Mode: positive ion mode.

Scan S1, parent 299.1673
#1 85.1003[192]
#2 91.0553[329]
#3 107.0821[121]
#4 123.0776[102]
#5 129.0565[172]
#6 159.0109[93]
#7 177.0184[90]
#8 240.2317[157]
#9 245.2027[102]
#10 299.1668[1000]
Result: Small ions: 91.0553 C7H7+, 85.1003 C6H13+. Possible markers: 91.0553 (benzyl or tropylium). tR 319 s.

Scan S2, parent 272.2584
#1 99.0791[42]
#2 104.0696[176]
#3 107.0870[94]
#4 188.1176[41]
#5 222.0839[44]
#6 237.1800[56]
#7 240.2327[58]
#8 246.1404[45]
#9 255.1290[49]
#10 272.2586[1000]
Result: Ion formula C16H34NO2+; adduct and structure open. tR 318 s.

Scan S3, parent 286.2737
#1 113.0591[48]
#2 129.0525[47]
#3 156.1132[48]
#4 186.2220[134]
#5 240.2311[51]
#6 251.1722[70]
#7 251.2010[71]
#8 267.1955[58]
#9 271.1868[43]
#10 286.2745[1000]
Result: Ion formula probably C17H36NO2+. tR 299 s.

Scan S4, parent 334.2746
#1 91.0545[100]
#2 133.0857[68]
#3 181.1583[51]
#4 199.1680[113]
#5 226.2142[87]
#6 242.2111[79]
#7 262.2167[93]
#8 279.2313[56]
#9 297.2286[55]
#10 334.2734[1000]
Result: Ion formula C21H36NO2+; adduct and structure open. tR 310 s.

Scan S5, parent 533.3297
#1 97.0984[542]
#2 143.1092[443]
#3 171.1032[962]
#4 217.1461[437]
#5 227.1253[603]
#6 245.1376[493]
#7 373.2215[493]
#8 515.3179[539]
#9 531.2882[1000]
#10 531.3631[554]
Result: Ion formula probably C27H49O10+. This scan alone may not settle the call. tR 313 s.

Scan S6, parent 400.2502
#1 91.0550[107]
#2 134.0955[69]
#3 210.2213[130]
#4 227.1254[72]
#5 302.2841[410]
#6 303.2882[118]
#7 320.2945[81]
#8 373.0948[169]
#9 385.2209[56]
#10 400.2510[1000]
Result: Neutral losses: SO3 to 320.2945. Small ions: 91.0550 C7H7+. Possible markers: 91.0550 (benzyl or tropylium). tR 304 s.

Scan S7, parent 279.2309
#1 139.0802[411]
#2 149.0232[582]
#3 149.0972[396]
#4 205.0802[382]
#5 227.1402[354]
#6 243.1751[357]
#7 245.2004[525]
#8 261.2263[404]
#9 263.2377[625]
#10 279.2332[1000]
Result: Ion formula probably C18H31O2+. This scan alone may not settle the call. Some main peaks are unassigned, so the spectrum may be mixed. tR 316 s.

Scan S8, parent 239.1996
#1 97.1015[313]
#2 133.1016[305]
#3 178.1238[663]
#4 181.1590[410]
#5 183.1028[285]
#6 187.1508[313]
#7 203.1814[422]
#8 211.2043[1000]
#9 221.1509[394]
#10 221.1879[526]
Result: Ion formula probably C15H27O2+. Some main peaks are unassigned, so the spectrum may be mixed. tR 314 s.

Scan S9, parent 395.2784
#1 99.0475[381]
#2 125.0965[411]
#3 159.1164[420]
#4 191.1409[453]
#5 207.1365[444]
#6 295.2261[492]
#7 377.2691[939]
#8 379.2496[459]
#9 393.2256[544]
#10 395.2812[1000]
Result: Ion formula probably C23H39O5+. This scan alone may not settle the call. tR 299 s.

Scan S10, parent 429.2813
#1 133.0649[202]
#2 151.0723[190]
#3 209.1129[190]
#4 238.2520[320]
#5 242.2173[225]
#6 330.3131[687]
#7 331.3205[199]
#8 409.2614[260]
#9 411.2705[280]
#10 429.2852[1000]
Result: Neutral losses: H2O to 411.2705. tR 310 s.

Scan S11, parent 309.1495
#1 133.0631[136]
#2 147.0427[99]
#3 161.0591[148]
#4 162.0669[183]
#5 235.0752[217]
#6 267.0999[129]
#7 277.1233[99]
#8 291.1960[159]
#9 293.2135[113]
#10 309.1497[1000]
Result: Ion formula probably C20H21O3+. tR 310 s.

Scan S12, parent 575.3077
#1 125.0954[250] = C8H13O+
#2 227.1274[1000] = C12H19O4+
#3 351.1783[243] = C19H27O6+
#4 369.1903[260] = C19H29O7+
#5 387.2028[465] = C19H31O8+
#6 401.2126[359]
#7 415.2347[310] = C21H35O8+
#8 539.2863[542] = C28H43O10+
#9 540.2847[264]
#10 557.2950[658] = C28H45O11+
Result: Ion formula probably C28H47O12+. tR 315 s.

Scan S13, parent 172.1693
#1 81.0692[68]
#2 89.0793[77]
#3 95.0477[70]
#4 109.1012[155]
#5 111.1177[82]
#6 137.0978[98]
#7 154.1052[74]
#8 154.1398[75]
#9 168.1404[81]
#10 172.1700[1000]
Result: Likely formula C10H21NO ([M+H]+, ion C10H22NO+). tR 308 s.

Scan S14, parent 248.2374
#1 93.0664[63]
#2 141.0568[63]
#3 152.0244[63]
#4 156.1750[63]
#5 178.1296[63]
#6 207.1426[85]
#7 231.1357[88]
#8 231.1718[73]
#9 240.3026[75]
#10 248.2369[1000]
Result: Ion formula probably C17H30N+. tR 309 s.

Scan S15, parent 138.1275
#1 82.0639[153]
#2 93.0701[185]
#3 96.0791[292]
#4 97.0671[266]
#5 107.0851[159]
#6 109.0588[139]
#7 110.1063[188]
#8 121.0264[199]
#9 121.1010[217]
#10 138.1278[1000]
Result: Ion formula probably C9H16N+. tR 303 s.

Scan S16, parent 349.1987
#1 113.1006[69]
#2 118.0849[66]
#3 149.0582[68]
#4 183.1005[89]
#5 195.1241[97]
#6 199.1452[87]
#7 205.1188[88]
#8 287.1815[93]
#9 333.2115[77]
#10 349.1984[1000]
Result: Ion formula probably C18H30NaO5+. Another ion of the same compound would help confirm this. tR 307 s.

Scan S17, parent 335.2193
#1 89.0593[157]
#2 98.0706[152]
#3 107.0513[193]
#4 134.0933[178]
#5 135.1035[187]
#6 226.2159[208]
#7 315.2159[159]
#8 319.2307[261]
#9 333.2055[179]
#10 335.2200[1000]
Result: Ion formula probably C18H32NaO4+. This scan alone may not settle the call. tR 303 s.

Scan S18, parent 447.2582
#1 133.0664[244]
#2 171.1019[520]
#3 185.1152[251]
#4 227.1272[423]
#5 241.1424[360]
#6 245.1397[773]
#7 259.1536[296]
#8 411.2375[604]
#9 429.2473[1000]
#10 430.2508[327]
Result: Ion formula probably C22H39O9+. This scan alone may not settle the call. tR 296 s.

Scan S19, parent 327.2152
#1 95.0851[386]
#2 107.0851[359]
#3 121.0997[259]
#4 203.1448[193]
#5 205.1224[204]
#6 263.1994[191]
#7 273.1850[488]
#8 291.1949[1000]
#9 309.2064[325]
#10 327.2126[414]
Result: Ion formula C18H31O5+; adduct and structure open. This scan alone may not settle the call. tR 305 s.

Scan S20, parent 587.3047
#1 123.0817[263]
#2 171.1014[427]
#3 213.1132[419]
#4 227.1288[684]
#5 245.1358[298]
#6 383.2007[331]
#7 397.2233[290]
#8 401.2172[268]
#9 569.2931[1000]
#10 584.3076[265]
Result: Neutral losses: H2O to 569.2931. tR 316 s.

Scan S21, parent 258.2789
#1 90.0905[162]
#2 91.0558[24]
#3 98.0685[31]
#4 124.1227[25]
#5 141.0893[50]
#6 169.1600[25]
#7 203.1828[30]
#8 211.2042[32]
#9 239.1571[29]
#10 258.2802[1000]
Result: Ion formula probably C16H36NO+. tR 318 s.

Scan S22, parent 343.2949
#1 125.0948[46]
#2 135.0861[38]
#3 155.1059[55] = C9H15O2+
#4 189.1171[36]
#5 226.2140[58]
#6 240.2323[1000] = C15H30NO+
#7 241.2354[305]
#8 277.0772[117]
#9 309.2068[37]
#10 343.2966[120] = precursor
Result: Ion formula C19H39N2O3+; adduct and structure open. This scan alone may not settle the call. Confidence 0.96. tR 297 s.

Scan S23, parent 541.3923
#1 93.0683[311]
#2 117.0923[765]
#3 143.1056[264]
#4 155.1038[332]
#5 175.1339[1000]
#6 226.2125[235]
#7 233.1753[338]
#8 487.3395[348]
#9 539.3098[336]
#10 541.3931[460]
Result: Ion formula probably C27H57O10+. This scan alone may not settle the call. tR 306 s.

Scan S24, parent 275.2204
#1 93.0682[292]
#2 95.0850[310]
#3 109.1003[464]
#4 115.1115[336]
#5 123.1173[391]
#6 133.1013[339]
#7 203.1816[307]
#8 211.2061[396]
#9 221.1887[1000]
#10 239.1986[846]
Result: Ion formula C15H31O4+; adduct and structure open. This scan alone may not settle the call. tR 314 s.

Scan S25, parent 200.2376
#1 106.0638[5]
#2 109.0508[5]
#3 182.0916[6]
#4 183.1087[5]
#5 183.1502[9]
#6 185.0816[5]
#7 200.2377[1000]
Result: Ion formula probably C13H30N+. tR 295 s.

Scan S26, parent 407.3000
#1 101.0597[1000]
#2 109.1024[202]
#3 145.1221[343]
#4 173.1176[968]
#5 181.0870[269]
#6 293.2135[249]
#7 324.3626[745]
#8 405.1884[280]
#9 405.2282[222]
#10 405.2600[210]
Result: Ion formula probably C21H43O7+. This scan alone may not settle the call. tR 310 s.

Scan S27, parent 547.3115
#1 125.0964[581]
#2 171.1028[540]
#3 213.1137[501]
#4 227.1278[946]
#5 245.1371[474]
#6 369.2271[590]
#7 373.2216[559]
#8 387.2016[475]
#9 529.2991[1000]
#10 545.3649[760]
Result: Neutral losses: H2O to 529.2991. tR 307 s.

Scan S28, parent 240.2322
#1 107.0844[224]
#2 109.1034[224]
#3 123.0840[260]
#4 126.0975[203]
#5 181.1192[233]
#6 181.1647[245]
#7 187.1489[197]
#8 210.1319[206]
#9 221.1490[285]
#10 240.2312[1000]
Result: Ion formula probably C15H30NO+. Some main peaks are unassigned, so the spectrum may be mixed. tR 304 s.

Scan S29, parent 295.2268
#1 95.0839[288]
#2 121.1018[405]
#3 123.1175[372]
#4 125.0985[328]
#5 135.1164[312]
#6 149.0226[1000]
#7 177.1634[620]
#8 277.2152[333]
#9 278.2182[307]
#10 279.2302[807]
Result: Ion formula C18H31O3+; adduct and structure open. tR 313 s.

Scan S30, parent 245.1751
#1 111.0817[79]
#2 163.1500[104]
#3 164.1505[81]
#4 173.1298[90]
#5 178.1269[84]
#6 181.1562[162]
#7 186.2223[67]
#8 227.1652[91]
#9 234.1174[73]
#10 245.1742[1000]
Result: Ion formula C13H25O4+; adduct and structure open. tR 297 s.

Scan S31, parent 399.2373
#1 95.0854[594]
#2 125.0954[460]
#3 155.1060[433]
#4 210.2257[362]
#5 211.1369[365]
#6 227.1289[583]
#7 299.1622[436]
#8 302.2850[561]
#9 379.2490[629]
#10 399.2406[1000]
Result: Ion formula probably C21H35O7+. This scan alone may not settle the call. tR 299 s.

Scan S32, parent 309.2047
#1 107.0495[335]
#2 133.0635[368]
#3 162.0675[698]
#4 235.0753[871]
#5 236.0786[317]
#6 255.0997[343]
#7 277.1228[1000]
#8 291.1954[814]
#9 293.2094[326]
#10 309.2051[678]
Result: Ion formula C18H29O4+; adduct and structure open. This scan alone may not settle the call. tR 306 s.

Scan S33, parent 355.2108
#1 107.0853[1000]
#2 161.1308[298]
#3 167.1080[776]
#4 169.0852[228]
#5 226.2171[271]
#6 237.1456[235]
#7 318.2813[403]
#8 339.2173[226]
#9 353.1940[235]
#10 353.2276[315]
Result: Ion formula probably C19H31O6+. This scan alone may not settle the call. tR 303 s.

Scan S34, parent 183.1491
#1 83.0864[61] = C6H11+
#2 85.0659[78]
#3 97.9682[103]
#4 123.1170[72] = C9H15+
#5 137.1015[63]
#6 156.1385[1000] = C9H18NO+
#7 157.1427[288]
#8 165.0898[81]
#9 166.0932[74]
#10 183.1489[747] = precursor
Result: Likely formula C10H18N2O ([M+H]+, ion C10H19N2O+). Confidence 0.87. tR 312 s.

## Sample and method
Listed for the study as a whole: Homo sapiens, environmental samples
MS platform: maXis
Preparation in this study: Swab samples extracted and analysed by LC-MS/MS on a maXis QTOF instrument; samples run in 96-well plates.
Material: house floor surface
Data set: Amazon skin and environmental samples
Keywords: Amazon, skin, environment
Repository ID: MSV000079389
